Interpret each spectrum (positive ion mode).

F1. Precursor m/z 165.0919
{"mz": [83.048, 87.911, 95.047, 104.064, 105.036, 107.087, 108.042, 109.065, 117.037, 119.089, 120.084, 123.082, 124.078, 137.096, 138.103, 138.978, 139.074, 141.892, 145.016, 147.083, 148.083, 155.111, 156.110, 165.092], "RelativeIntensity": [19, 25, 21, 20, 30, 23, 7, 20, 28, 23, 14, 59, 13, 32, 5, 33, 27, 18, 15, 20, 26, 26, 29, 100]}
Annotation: Ion formula C10H13O2+; adduct and structure open. RT 97 s.

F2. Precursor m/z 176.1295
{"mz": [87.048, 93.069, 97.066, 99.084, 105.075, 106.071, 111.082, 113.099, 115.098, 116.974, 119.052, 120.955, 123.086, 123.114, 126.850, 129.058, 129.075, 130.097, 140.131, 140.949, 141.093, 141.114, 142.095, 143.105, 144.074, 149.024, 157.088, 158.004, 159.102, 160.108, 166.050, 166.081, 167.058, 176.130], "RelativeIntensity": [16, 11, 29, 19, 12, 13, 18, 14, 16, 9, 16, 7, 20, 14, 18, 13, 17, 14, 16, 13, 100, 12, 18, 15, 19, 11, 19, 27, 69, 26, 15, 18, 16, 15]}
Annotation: Ion formula C8H18NO3+; adduct and structure open. Some main peaks are unassigned, so the spectrum may be mixed. RT 97 s.

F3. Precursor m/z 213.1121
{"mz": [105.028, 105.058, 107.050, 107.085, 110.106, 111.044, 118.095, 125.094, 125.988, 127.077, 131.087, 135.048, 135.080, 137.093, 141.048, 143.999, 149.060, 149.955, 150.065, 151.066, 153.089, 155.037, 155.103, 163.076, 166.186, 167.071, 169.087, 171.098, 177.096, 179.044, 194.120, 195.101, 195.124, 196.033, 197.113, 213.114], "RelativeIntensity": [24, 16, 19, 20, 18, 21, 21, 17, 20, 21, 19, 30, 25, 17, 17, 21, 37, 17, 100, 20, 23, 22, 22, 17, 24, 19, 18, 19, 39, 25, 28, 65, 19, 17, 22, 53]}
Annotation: Ion formula C11H17O4+; adduct and structure open. This scan alone may not settle the call. Some main peaks are unassigned, so the spectrum may be mixed. RT 97 s.

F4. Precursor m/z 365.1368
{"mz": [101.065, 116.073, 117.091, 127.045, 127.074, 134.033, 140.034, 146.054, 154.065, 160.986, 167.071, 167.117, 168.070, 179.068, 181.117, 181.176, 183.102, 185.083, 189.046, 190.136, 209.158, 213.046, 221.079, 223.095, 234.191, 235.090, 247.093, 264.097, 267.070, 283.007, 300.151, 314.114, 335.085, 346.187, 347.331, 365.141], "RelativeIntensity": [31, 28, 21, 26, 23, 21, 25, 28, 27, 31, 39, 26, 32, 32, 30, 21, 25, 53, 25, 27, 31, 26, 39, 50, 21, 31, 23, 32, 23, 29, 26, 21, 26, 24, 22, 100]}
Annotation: Best ion formula, uncertain: C20H22NaO5+. Another ion of the same compound would help confirm this. RT 101 s.

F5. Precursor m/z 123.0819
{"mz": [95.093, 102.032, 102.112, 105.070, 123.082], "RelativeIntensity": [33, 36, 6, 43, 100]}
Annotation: Likely formula C8H10O ([M+H]+, ion C8H11O+). RT 103 s.

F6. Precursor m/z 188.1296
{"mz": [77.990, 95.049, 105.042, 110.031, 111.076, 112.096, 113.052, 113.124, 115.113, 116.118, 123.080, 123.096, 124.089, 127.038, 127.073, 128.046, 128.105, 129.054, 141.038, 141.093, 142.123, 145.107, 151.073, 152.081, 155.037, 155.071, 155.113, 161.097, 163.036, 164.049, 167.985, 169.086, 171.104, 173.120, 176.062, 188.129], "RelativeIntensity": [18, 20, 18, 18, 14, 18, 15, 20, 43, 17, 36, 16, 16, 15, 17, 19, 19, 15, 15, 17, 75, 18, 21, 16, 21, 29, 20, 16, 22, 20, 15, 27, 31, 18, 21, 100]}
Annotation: Likely formula C9H17NO3 ([M+H]+, ion C9H18NO3+). Some main peaks are unassigned, so the spectrum may be mixed. RT 104 s.

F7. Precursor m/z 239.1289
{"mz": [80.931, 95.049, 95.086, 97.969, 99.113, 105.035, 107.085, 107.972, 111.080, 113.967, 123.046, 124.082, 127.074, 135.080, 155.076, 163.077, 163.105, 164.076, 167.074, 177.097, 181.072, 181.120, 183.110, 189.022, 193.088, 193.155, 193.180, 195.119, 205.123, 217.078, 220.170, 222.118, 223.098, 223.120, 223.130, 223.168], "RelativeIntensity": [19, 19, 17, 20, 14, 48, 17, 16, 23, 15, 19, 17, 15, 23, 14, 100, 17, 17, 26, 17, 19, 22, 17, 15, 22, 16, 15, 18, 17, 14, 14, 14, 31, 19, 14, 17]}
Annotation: Best ion formula, uncertain: C13H19O4+. Some main peaks are unassigned, so the spectrum may be mixed. RT 104 s.

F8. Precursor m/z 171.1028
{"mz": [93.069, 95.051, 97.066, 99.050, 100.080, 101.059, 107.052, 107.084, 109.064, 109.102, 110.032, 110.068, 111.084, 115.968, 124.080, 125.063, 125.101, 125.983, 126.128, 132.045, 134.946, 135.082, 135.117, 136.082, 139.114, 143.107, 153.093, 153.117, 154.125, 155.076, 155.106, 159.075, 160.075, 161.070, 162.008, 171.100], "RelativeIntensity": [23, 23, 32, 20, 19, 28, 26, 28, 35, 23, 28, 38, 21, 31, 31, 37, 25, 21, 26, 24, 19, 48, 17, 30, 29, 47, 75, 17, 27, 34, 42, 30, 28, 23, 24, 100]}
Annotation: Losses from the precursor: H2O to 153.093, CO to 143.107, 2 H2O to 135.082. Fragments with one fitting formula: 109.102 C8H13+, 95.051 C6H7O+. Formula: undetermined. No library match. RT 106 s.

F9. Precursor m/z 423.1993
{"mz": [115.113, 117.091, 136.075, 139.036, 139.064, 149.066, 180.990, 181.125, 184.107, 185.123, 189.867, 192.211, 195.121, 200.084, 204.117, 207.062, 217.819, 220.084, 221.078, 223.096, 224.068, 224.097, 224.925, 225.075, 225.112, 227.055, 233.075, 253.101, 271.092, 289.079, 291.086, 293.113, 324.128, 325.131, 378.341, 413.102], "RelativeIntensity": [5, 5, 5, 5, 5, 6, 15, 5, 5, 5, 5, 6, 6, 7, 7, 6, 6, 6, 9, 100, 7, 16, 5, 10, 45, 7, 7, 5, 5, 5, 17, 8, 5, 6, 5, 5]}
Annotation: Best ion formula, uncertain: C20H32NaO8+. This spectrum alone may not be enough to confirm it. Estimated probability 0.57. RT 106 s.
Fragment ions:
  m/z 115.113 C7H15O+
  m/z 117.091 C6H13O2+
  m/z 139.036 C5H8NaO3+
  m/z 181.125 C11H17O2+
  m/z 223.096 C10H16NaO4+
  m/z 225.075 C9H14NaO5+
  m/z 291.086 C13H16NaO6+

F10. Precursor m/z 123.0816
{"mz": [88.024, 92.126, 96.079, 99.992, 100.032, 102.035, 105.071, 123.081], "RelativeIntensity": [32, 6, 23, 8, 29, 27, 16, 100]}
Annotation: Best ion formula, uncertain: C8H11O+. RT 106 s.

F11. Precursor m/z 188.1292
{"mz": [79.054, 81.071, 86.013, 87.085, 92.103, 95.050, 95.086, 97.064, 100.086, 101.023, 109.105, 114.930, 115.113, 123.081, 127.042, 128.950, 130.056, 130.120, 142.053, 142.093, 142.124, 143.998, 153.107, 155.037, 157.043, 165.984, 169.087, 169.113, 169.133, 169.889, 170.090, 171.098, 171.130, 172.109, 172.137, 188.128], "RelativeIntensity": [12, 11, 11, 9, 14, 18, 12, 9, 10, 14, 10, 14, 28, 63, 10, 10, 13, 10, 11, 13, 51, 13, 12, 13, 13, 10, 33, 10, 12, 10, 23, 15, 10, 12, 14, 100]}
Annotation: Ion formula C9H18NO3+; adduct and structure open. RT 107 s.

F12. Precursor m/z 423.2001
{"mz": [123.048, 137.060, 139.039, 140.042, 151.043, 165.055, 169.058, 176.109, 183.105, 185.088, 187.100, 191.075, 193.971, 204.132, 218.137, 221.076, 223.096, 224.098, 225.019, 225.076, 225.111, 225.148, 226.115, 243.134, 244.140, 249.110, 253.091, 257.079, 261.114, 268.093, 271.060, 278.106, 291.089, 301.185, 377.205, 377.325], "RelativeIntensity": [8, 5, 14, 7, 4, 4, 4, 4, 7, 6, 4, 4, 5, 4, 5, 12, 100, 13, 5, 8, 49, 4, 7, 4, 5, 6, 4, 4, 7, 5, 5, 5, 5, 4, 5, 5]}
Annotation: Best ion formula, uncertain: C20H32NaO8+. This spectrum alone may not be enough to confirm it. Estimated probability 0.61. RT 107 s.
Fragment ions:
  m/z 183.105 C10H15O3+
  m/z 187.100 C9H15O4+
  m/z 225.111 C10H18NaO4+
  m/z 249.110 C12H18NaO4+
  m/z 253.091 C9H17O8+
  m/z 261.114 C13H18NaO4+
  m/z 291.089 C13H16NaO6+
  m/z 301.185 C19H25O3+

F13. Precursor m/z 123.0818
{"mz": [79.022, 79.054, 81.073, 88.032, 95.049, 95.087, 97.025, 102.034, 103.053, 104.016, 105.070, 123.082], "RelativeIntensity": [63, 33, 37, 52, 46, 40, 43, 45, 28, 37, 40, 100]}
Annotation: Best ion formula, uncertain: C8H11O+. RT 109 s.

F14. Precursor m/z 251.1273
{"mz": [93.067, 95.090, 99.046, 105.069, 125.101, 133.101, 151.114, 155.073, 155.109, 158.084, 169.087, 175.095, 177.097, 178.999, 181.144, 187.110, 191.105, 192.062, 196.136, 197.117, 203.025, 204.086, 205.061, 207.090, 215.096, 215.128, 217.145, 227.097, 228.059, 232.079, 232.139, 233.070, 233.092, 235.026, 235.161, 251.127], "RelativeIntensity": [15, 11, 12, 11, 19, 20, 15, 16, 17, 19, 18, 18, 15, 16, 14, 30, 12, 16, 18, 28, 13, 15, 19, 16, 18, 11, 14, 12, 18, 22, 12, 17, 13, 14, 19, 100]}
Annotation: Best ion formula, uncertain: C12H20NaO4+. Another ion of the same compound would help confirm this. RT 111 s.

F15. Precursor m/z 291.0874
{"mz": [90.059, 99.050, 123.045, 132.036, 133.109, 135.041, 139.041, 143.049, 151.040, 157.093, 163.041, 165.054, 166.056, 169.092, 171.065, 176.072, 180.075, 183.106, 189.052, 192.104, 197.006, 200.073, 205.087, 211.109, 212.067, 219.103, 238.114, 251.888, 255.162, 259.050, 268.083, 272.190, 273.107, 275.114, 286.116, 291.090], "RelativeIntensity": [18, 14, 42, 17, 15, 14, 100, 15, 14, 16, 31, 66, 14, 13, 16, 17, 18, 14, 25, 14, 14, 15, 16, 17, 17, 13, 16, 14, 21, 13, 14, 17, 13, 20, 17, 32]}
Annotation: Best ion formula, uncertain: C15H15O6+. Some main peaks are unassigned, so the spectrum may be mixed. RT 112 s.

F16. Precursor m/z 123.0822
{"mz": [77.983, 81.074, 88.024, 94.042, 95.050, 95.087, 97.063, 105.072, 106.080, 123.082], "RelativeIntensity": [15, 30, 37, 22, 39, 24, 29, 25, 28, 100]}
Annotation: Best ion formula, uncertain: C8H11O+. Estimated probability 0.78. RT 113 s.
Fragment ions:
  m/z 95.050 C6H7O+
  m/z 95.087 C7H11+
  m/z 105.072 C8H9+
  m/z 123.082 precursor

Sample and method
Organism: Homo sapiens
Mass spectrometer: maXis
Preparation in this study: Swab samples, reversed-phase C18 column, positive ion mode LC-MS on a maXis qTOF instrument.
This injection: method: C18 column, positive mode, maXis; material: skin swab, navel
Study: Surferbiome Morocco
